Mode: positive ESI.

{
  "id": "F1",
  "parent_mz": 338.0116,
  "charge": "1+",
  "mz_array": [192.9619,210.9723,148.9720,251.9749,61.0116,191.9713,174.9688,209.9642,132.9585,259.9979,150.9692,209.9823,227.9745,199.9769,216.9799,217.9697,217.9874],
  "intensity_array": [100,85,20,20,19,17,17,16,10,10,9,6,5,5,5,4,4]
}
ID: Reads as inorganic or metal-containing ion. Confidence 0.80. tR 40 s.

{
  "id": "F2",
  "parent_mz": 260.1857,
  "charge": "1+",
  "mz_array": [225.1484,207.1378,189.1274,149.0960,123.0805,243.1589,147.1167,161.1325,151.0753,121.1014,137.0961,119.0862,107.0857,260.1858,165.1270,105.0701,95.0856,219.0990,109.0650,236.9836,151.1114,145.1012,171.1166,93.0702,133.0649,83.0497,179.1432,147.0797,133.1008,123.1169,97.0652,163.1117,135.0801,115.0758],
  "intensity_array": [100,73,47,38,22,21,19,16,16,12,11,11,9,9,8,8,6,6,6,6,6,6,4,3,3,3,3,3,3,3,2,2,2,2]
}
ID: Ion C13H26NO4+, likely [M+NH4]+ of C13H22O4; structure open. tR 97 s.

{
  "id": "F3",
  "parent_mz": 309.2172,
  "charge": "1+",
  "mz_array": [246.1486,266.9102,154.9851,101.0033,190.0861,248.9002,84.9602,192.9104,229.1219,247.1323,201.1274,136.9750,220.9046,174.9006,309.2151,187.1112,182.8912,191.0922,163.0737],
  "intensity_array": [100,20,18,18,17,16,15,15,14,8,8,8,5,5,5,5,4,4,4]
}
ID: Tentative composition C17H29N2O3+. tR 109 s.

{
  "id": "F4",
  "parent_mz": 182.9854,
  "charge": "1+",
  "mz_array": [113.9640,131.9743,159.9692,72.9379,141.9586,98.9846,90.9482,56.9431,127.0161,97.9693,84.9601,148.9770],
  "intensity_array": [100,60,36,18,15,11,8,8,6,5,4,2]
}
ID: Reads as inorganic or metal-containing ion. Confidence 0.80. tR 134 s.

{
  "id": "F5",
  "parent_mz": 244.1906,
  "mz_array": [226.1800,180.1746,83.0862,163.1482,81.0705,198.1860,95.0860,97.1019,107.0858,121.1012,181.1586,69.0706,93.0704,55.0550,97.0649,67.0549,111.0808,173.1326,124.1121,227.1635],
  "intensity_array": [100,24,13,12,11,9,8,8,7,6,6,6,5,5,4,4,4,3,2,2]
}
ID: Ion C13H26NO3+, likely [M+H]+ of C13H25NO3; structure open. tR 168 s.

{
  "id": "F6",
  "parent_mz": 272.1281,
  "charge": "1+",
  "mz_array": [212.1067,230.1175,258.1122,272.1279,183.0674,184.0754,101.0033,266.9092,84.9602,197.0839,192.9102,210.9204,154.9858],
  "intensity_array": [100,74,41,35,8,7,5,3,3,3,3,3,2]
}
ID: Tentative composition C16H18NO3+. tR 174 s.

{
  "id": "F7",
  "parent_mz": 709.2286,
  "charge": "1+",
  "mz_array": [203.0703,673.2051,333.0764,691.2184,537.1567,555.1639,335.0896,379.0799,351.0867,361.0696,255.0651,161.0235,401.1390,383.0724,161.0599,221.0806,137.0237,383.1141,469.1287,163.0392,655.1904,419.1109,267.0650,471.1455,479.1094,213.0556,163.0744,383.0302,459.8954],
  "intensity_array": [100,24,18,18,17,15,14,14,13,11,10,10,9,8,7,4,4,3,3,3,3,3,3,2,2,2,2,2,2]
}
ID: Ion C40H37O12+, likely [M+H]+ of C40H36O12; structure open. Confidence 0.70. tR 183 s.
Peak assignments: 691.2184: C40H35O11+ loss of H2O | 537.1567: C32H25O8+ | 401.1390: C25H21O5+ | 351.0867: C20H15O6+ | 333.0764: C20H13O5+ | 255.0651: C15H11O4+ | 203.0703: C12H11O3+ | 161.0599: C10H9O2+ | 161.0235: C9H5O3+

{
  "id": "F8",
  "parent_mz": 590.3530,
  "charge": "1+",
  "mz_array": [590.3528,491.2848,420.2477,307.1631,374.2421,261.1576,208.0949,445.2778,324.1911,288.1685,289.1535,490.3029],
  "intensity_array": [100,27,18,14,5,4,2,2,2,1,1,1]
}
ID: Ion C28H49N5NaO7+, likely [M+Na]+ of C28H49N5O7; structure open. Confidence 0.73. tR 214 s.
Peak assignments: 590.3528: precursor | 491.2848: C23H40N4NaO6+ loss of C5H9NO | 324.1911: C14H27N3NaO4+ | 208.0949: C9H15NNaO3+

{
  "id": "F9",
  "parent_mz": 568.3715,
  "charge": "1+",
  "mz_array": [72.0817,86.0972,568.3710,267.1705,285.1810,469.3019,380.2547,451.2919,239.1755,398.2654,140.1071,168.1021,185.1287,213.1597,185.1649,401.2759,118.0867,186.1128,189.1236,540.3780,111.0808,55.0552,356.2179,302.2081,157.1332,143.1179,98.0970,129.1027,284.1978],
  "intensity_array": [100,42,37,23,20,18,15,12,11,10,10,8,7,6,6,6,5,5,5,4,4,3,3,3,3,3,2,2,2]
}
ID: Tentatively CCCCC1CC(=O)NCC(=O)NC(C(C)C)C(=O)NC(CC(C)C)C(=O)NC(C)C(=O)NC(C(C)C)C(=O)O1 or a related isomer (C28H49N5O7, [M+H]+). Confidence 0.51. tR 215 s.
Peak assignments: 568.3710: precursor | 469.3019: C23H41N4O6+ loss of C5H9NO | 451.2919: C23H39N4O5+ | 401.2759: C19H37N4O5+ | 398.2654: C20H36N3O5+ | 380.2547: C20H34N3O4+ | 267.1705: C14H23N2O3+ | 239.1755: C13H23N2O2+ | 213.1597: C11H21N2O2+ | 189.1236: C8H17N2O3+ | 186.1128: C9H16NO3+ | 185.1649: C10H21N2O+ | 185.1287: C9H17N2O2+ | 168.1021: C9H14NO2+ | 140.1071: C8H14NO+ | 118.0867: C5H12NO2+ | 86.0972: C5H12N+ | 72.0817: C4H10N+

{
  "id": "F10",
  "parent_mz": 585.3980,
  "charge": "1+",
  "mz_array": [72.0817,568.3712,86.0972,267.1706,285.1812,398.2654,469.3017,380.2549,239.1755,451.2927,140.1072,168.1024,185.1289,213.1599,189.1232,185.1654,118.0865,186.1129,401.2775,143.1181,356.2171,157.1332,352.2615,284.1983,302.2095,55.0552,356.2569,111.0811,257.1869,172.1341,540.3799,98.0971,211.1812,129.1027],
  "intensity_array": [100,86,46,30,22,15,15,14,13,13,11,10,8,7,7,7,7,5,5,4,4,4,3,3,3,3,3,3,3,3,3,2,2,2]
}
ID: Tentatively CCCCC1CC(=O)NCC(=O)NC(C(C)C)C(=O)NC(CC(C)C)C(=O)NC(C)C(=O)NC(C(C)C)C(=O)O1 or a related isomer (C28H49N5O7, [M+NH4]+). Likely class: Peptidomimetics. Confidence 0.51. tR 215 s.
Peak assignments: 568.3712: C28H50N5O7+ loss of NH3 | 451.2927: C23H39N4O5+ | 401.2775: C19H37N4O5+ | 380.2549: C20H34N3O4+ | 285.1812: C14H25N2O4+ | 267.1706: C14H23N2O3+ | 239.1755: C13H23N2O2+ | 213.1599: C11H21N2O2+ | 189.1232: C8H17N2O3+ | 186.1129: C9H16NO3+ | 185.1654: C10H21N2O+ | 185.1289: C9H17N2O2+ | 168.1024: C9H14NO2+ | 143.1181: C7H15N2O+ | 140.1072: C8H14NO+ | 118.0865: C5H12NO2+ | 86.0972: C5H12N+ | 72.0817: C4H10N+

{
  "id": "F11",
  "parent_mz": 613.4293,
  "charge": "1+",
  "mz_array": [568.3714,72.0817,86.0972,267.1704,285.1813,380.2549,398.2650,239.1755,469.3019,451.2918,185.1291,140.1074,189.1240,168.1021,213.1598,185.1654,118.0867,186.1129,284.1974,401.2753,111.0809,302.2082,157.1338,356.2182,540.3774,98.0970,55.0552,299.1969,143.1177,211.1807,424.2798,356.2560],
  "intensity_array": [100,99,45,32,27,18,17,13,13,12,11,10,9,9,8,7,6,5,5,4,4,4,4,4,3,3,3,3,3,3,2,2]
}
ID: Tentatively Isariin B, CCCCCCC1CC(=O)NCC(=O)NC(C(C)C)C(=O)NC(CC(C)C)C(=O)NC(C)C(=O)NC(C(C)C)C(=O)O1 or a related isomer (C30H53N5O7, [M+NH4]+). Confidence 0.51. tR 215 s.
Structure candidates for C30H53N5O7 [M+NH4]+, most likely first: Isariin B, CCCCCCC1CC(=O)NCC(=O)NC(C(C)C)C(=O)NC(CC(C)C)C(=O)NC(C)C(=O)NC(C(C)C)C(=O)O1: 0.09 | CCCCC(C)C1CC(=O)NCC(=O)NC(C(C)C)C(=O)NC(CC(C)C)C(=O)NC(C)C(=O)NC(C(C)C)C(=O)O1: 0.04 | not listed: 0.87
Peak assignments: 568.3714: C28H50N5O7+ loss of C2H7N | 469.3019: C23H41N4O6+ | 451.2918: C23H39N4O5+ | 401.2753: C14H37N6O7+ | 380.2549: C20H34N3O4+ | 285.1813: C14H25N2O4+ | 284.1974: C14H26N3O3+ | 267.1704: C14H23N2O3+ | 239.1755: C13H23N2O2+ | 213.1598: C11H21N2O2+ | 189.1240: C8H17N2O3+ | 186.1129: C9H16NO3+ | 185.1654: C10H21N2O+ | 185.1291: C9H17N2O2+ | 168.1021: C9H14NO2+ | 140.1074: C8H14NO+ | 118.0867: C5H12NO2+ | 111.0809: C7H11O+ | 86.0972: C5H12N+ | 72.0817: C4H10N+

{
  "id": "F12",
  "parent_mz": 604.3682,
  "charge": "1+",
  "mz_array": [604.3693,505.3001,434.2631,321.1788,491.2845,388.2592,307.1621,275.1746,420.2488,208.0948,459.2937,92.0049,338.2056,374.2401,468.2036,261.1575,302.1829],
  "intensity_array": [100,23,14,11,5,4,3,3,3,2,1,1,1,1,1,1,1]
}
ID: Tentative composition C29H51N5NaO7+. Confidence 0.74. tR 231 s.
Peak assignments: 604.3693: precursor | 505.3001: C24H42N4NaO6+ loss of C5H9NO | 491.2845: C23H40N4NaO6+ | 388.2592: C20H35N3NaO3+ | 307.1621: C11H23N4O6+ | 275.1746: C14H24N2NaO2+ | 208.0948: C9H15NNaO3+

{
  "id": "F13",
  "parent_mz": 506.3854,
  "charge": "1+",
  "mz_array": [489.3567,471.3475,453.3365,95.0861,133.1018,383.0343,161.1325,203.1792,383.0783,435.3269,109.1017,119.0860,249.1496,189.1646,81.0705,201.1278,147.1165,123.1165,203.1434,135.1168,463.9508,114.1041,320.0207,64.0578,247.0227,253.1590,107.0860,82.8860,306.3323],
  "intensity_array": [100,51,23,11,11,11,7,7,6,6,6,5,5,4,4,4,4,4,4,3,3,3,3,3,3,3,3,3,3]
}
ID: Tentative composition C30H52NO5+. tR 241 s.

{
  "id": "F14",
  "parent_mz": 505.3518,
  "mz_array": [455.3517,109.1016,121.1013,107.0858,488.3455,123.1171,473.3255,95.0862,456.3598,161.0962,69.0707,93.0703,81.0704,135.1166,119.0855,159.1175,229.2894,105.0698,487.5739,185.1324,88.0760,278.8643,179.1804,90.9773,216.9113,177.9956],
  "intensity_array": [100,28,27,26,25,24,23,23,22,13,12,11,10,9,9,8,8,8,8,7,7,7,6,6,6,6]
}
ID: Tentative composition C30H49O6+. Confidence 0.56. tR 267 s.
Peak assignments: 185.1324: C14H17+ | 179.1804: C13H23+ | 161.0962: C11H13O+ | 159.1175: C12H15+ | 135.1166: C10H15+ | 123.1171: C9H15+ | 121.1013: C9H13+ | 119.0855: C9H11+ | 109.1016: C8H13+ | 107.0858: C8H11+ | 105.0698: C8H9+ | 95.0862: C7H11+ | 93.0703: C7H9+ | 81.0704: C6H9+ | 69.0707: C5H9+

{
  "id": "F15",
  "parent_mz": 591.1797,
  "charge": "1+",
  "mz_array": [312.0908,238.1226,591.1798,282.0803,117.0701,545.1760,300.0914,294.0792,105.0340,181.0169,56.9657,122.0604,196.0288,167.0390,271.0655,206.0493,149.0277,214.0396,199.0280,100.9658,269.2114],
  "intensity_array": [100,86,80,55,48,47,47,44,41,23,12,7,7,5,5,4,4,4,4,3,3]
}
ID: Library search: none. Candidate ion formulas, none certain: C31H31N2O8S+ 0.33. Neutral losses: CH2O2 to 545.1760. tR 268 s.

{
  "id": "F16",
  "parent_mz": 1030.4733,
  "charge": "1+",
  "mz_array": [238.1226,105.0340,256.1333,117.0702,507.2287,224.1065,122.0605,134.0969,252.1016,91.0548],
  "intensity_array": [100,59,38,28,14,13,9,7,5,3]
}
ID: Tentatively Asperphenamate, O=C(NC(COC(=O)C(Cc1ccccc1)NC(=O)c1ccccc1)Cc1ccccc1)c1ccccc1 (C32H30N2O4, [2M+NH4]+). Likely class: Carboxylic acids and derivatives. This ion alone may not settle the call. Confidence 0.60. tR 268 s.
Peak assignments: 507.2287: C32H31N2O4+ | 256.1333: C16H18NO2+ | 224.1065: C13H12N4+• | 134.0969: C9H12N+ | 122.0605: C7H8NO+ | 117.0702: C9H9+ | 105.0340: C7H5O+

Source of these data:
Organism or sample type: Bagassa guianensis
Mass spectrometer: Q Exactive
Extract: ethyl acetate (100%)
Material: leaves
Method: Q Exactive, reverse phase C18, ESI positive
Data set: sdiv ecometabolomics toydataset
Tags: ecometabolomics
Repository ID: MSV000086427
